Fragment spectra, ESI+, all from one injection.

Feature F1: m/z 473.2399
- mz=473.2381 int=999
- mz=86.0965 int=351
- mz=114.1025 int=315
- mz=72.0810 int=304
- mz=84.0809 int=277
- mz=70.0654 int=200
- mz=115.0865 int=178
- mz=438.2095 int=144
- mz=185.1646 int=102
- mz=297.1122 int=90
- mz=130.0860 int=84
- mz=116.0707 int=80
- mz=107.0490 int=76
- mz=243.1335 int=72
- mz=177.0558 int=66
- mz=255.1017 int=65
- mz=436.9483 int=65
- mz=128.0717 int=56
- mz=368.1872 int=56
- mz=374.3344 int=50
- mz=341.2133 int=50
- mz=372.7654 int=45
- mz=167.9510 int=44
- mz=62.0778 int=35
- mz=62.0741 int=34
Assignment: Likely formula C24H32N4O6 ([M+H]+, ion C24H33N4O6+). This scan alone may not settle the call. Estimated probability 0.71. RT 2.9 min.
Peak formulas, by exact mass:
- 70.0654 C4H8N+
- 72.0810 C4H10N+
- 84.0809 C5H10N+
- 86.0965 C5H12N+
- 107.0490 C7H7O+
- 114.1025 C5H12N3+
- 115.0865 C5H11N2O+
- 116.0707 C5H10NO2+
- 130.0860 C6H12NO2+
- 185.1646 C10H21N2O+
- 243.1335 C11H19N2O4+
- 255.1017 C16H15O3+
- 297.1122 C18H17O4+
- 368.1872 C22H26NO4+
- 473.2381 precursor

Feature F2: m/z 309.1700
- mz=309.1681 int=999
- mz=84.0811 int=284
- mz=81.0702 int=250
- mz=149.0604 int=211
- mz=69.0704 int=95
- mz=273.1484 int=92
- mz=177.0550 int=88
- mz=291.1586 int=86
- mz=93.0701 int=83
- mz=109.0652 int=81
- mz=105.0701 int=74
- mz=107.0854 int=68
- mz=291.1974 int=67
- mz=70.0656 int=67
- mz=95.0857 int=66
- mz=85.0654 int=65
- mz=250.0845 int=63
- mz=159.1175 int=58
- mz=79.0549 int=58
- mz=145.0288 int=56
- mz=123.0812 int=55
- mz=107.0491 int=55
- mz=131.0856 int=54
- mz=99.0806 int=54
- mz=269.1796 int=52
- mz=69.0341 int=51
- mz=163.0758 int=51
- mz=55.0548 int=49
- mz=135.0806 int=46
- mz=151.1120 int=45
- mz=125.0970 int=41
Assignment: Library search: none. No confident formula. Neutral losses: H2O to 291.1586, 2 H2O to 273.1484. By mass alone: 159.1175 C12H15+, 151.1120 C10H15O+, 135.0806 C9H11O+, 131.0856 C10H11+, 123.0812 C8H11O+, 109.0652 C7H9O+, 107.0854 C8H11+, 107.0491 C7H7O+, 105.0701 C8H9+, 99.0806 C6H11O+, 95.0857 C7H11+, 93.0701 C7H9+, 85.0654 C5H9O+, 84.0811 C5H10N+, 81.0702 C6H9+, 79.0549 C6H7+, 70.0656 C4H8N+, 69.0704 C5H9+, 69.0341 C4H5O+, 55.0548 C4H7+. RT 2.9 min.

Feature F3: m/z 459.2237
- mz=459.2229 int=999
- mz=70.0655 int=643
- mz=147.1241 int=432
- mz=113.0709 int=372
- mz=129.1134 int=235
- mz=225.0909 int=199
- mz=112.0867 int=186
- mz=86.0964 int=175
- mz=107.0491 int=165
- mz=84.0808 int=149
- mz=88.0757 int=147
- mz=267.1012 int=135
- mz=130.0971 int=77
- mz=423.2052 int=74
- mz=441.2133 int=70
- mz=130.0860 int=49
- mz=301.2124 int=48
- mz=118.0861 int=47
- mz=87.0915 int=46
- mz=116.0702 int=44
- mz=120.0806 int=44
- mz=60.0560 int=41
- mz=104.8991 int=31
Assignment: Likely formula C23H30N4O6 ([M+H]+, ion C23H31N4O6+). Estimated probability 0.89. RT 3.0 min.
Peak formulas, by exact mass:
- 70.0655 C4H8N+
- 84.0808 C5H10N+
- 86.0964 C5H12N+
- 87.0915 C4H11N2+
- 88.0757 C4H10NO+
- 107.0491 C7H7O+
- 112.0867 C5H10N3+
- 113.0709 C5H9N2O+
- 116.0702 C5H10NO2+
- 118.0861 C5H12NO2+
- 120.0806 C8H10N+
- 129.1134 C5H13N4+
- 130.0860 C6H12NO2+
- 130.0971 C5H12N3O+
- 147.1241 C5H15N4O+
- 225.0909 C15H13O2+
- 267.1012 C17H15O3+
- 441.2133 C23H29N4O5+ (H2O lost)
- 459.2229 precursor

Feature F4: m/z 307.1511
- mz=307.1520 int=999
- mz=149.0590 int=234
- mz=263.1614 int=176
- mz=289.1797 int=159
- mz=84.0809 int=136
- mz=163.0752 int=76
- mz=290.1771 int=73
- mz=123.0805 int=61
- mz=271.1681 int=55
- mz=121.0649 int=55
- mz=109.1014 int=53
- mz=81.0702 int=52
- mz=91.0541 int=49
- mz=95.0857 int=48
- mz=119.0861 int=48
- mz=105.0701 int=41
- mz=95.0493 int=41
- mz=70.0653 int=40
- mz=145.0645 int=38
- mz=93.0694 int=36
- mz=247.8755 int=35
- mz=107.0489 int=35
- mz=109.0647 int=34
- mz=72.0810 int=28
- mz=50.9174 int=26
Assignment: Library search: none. No confident formula. Neutral losses: CO2 to 263.1614. By mass alone: 123.0805 C8H11O+, 121.0649 C8H9O+, 119.0861 C9H11+, 109.1014 C8H13+, 109.0647 C7H9O+, 105.0701 C8H9+, 95.0857 C7H11+, 95.0493 C6H7O+, 93.0694 C7H9+, 91.0541 C7H7+, 84.0809 C5H10N+, 81.0702 C6H9+, 72.0810 C4H10N+, 70.0653 C4H8N+. RT 3.0 min.

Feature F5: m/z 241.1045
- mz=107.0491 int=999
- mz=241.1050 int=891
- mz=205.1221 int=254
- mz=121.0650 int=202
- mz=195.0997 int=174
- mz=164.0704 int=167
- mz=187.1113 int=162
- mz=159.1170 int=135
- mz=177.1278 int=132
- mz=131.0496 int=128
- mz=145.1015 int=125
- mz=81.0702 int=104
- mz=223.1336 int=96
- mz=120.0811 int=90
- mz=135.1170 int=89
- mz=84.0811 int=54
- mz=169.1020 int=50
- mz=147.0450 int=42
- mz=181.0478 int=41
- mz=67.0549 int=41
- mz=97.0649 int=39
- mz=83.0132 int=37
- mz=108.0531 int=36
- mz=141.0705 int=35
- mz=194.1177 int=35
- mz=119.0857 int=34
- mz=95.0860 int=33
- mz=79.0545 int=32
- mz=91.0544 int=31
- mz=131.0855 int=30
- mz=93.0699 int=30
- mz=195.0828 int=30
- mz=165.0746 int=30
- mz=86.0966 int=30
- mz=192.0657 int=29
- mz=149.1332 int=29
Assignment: Tentative composition C10H18NaO5+. This ion alone may not settle the call. Estimated probability 0.74. RT 3.0 min.
Peak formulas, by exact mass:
- 67.0549 C5H7+
- 81.0702 C6H9+
- 107.0491 C7H7O+
- 121.0650 C8H9O+
- 131.0496 C9H7O+
- 181.0478 C7H10NaO4+ (C3H8O lost)
- 195.0997 C9H16NaO3+ (CH2O2 lost)
- 241.1050 precursor

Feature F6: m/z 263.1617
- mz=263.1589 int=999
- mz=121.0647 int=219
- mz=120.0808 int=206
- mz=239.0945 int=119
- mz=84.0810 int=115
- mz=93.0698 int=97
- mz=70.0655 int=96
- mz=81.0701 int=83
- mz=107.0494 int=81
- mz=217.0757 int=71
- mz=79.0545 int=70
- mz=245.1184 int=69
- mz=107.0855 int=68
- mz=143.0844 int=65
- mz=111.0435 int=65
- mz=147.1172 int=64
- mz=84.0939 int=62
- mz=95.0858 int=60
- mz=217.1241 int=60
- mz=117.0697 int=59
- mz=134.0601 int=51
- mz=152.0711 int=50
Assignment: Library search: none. No confident formula. By mass alone: 107.0855 C8H11+, 95.0858 C7H11+, 93.0698 C7H9+, 84.0810 C5H10N+, 81.0701 C6H9+, 79.0545 C6H7+, 70.0655 C4H8N+. RT 3.0 min.

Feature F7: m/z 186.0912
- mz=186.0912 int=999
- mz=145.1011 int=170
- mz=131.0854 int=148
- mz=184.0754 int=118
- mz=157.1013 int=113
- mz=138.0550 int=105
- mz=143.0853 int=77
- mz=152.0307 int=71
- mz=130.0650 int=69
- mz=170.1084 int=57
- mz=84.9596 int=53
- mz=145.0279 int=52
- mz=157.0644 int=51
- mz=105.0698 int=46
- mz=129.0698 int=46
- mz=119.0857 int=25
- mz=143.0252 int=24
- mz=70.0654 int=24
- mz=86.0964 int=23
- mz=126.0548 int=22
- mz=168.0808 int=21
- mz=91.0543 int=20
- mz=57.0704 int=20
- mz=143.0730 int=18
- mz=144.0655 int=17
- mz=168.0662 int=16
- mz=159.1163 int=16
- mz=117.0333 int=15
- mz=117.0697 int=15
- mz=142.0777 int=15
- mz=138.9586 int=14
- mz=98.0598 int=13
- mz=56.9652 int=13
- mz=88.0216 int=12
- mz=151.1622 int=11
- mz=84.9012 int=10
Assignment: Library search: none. No confident formula. Neutral losses: H2O to 168.0808, HNCO to 143.0853. By mass alone: 143.0853 C11H11+, 131.0854 C10H11+, 130.0650 C9H8N+, 129.0698 C10H9+, 119.0857 C9H11+, 117.0697 C9H9+, 105.0698 C8H9+, 91.0543 C7H7+, 57.0704 C4H9+. RT 3.0 min.

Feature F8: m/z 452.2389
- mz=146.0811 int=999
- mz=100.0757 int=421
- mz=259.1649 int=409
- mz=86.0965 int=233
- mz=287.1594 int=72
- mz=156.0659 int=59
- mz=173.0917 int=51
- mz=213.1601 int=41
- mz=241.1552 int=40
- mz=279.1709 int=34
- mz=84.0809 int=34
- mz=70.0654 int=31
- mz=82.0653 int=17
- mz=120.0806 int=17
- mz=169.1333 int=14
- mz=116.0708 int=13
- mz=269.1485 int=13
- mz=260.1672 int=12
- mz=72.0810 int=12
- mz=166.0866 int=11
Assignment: Likely formula C22H33N3O7 ([M+H]+, ion C22H34N3O7+). Likely class: Carboxylic acids and derivatives. Estimated probability 0.90. RT 3.0 min.
Peak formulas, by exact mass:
- 86.0965 C5H12N+
- 100.0757 C5H10NO+
- 146.0811 C6H12NO3+
- 156.0659 C7H10NO3+
- 173.0917 C7H13N2O3+
- 213.1601 C11H21N2O2+
- 241.1552 C12H21N2O3+
- 259.1649 C12H23N2O4+
- 287.1594 C13H23N2O5+

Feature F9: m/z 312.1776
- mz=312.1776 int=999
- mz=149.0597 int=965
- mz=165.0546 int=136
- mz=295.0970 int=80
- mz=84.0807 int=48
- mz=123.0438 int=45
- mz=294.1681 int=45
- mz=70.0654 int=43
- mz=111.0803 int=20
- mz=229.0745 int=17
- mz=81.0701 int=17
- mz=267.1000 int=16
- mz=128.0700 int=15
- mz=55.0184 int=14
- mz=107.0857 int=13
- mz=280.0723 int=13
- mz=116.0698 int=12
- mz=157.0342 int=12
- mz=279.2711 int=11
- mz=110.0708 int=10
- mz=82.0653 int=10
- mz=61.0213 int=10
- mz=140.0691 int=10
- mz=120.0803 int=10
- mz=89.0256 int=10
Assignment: Tentative composition C14H27NNaO5+. This ion alone may not settle the call. Estimated probability 0.68. RT 3.0 min.
Peak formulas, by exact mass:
- 70.0654 C4H8N+
- 84.0807 C5H10N+
- 123.0438 C7H7O2+
- 149.0597 C9H9O2+
- 165.0546 C9H9O3+
- 294.1681 C14H25NNaO4+ (H2O lost)
- 312.1776 precursor

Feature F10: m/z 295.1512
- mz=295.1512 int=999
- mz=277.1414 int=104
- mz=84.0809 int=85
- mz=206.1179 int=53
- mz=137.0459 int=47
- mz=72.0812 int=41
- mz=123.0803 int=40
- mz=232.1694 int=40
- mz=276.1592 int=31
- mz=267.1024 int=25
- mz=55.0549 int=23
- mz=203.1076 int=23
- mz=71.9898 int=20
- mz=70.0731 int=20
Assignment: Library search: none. Tentative formulas, best first: C12H19N6O3+ (score 0.41, explains 54%). Neutral losses: H2O to 277.1414. By mass alone: 137.0459 C5H5N4O+, 123.0803 C8H11O+, 84.0809 C5H10N+, 72.0812 C4H10N+, 55.0549 C4H7+. RT 3.0 min.

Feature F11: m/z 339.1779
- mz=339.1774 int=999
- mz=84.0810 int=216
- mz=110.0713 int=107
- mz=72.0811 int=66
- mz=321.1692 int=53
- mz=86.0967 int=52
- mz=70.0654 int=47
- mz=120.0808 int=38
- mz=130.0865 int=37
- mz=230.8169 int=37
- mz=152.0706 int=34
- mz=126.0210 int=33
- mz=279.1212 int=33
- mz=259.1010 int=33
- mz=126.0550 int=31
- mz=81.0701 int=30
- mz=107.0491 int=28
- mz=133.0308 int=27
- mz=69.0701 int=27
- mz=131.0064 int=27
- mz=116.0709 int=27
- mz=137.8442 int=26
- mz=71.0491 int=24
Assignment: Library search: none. Tentative formulas, best first: C12H28N4O5P+ (score 0.51, explains 83%). If right, neutral C12H27N4O5P, [M+H]+. Assuming C12H28N4O5P+: main product ions: 321.1692 C12H26N4O4P+, 279.1212 C9H20N4O4P+, 152.0706 C8H10NO2+, 130.0865 C6H12NO2+, 126.0550 C6H8NO2+, 120.0808 C8H10N+, 116.0709 C5H10NO2+, 110.0713 C5H8N3+, 86.0967 C5H12N+, 84.0810 C5H10N+, 81.0701 C6H9+, 72.0811 C4H10N+, 71.0491 C4H7O+, 70.0654 C4H8N+, 69.0701 C5H9+. RT 3.0 min.

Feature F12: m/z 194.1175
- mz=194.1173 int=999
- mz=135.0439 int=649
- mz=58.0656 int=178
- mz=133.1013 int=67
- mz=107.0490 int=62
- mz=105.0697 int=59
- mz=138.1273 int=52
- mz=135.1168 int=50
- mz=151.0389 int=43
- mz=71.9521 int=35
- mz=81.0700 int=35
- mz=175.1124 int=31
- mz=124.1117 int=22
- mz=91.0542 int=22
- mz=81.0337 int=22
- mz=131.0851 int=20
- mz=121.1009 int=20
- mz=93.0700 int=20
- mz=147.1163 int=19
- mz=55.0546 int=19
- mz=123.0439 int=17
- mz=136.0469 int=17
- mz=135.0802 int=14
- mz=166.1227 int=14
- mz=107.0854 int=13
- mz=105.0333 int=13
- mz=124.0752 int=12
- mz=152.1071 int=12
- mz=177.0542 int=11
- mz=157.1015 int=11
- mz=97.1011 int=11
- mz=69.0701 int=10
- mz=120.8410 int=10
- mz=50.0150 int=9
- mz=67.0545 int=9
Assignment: [M]+ of C11H16NO2; a weak lead is (4-carboxyphenyl)methyl-trimethylazanium, C[N+](C)(C)Cc1ccc(C(=O)O)cc1 or something close to it. Estimated probability 0.51. RT 3.0 min.
Peak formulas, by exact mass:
- 58.0656 C3H8N+
- 81.0700 C6H9+
- 105.0697 C8H9+ (C3H7NO2 lost)
- 107.0490 C7H7O+ (C4H9NO lost)
- 133.1013 C10H13+ (CH3NO2 lost)
- 135.0439 C8H7O2+ (C3H9N lost)
- 135.1168 C10H15+ (CHNO2 lost)
- 138.1273 C9H16N+ (C2O2 lost)
- 194.1173 precursor
Structure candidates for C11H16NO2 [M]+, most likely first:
- (4-carboxyphenyl)methyl-trimethylazanium, C[N+](C)(C)Cc1ccc(C(=O)O)cc1 (46%)
- (3-carboxyphenyl)methyl-trimethylazanium, C[N+](C)(C)Cc1cccc(C(=O)O)c1 (6%)
- none of these (48%)

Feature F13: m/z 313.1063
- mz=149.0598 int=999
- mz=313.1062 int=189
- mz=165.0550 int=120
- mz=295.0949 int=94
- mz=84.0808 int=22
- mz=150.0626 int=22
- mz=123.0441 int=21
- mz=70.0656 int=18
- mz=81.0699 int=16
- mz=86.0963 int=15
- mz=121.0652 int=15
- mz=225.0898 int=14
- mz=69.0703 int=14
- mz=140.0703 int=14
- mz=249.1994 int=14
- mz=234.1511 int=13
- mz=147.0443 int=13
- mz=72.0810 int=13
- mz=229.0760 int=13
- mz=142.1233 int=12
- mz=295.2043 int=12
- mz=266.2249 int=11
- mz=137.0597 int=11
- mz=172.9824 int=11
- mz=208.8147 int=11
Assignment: Likely formula C18H16O5 ([M+H]+, ion C18H17O5+). Estimated probability 0.72. RT 3.0 min.
Peak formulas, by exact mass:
- 149.0598 C9H9O2+
- 165.0550 C9H9O3+
- 313.1062 precursor

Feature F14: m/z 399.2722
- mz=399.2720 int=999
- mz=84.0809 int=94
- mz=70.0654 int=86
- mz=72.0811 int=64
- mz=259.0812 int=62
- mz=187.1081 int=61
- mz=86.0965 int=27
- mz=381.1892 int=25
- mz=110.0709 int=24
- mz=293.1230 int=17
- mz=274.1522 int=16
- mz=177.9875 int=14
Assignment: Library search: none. No confident formula. By mass alone: 110.0709 C5H8N3+, 86.0965 C5H12N+, 84.0809 C5H10N+, 72.0811 C4H10N+, 70.0654 C4H8N+. RT 3.0 min.

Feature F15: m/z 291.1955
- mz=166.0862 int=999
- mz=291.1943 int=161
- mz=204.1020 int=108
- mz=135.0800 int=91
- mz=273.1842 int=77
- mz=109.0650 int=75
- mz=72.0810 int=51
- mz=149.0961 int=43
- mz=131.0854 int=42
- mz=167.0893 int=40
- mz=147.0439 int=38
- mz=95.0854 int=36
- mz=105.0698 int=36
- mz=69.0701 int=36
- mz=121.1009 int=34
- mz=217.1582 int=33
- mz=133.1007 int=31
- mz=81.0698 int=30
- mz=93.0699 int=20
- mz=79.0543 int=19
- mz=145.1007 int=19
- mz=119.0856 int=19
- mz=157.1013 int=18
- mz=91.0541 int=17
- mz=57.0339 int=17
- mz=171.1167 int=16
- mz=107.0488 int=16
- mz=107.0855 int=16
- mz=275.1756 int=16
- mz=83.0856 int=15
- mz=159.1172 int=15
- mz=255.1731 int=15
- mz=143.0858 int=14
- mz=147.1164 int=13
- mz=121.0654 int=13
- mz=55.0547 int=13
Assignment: Composition C18H27O3+; not identified further. This scan alone may not settle the call. Much of the strong signal is not assigned to this ion. RT 3.0 min.

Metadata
Species: Mus musculus
Instrument: Q Exactive
Treatment: MV
Time: necropsy
Material: stool
Strain: C57BL/6N
Sleep: ad libitum
Latitude and longitude as deposited: 42.06 N, 87.67 W
Method: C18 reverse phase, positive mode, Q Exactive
Extract: methanol-water (1:1)
Study: ONR Primary - Stool
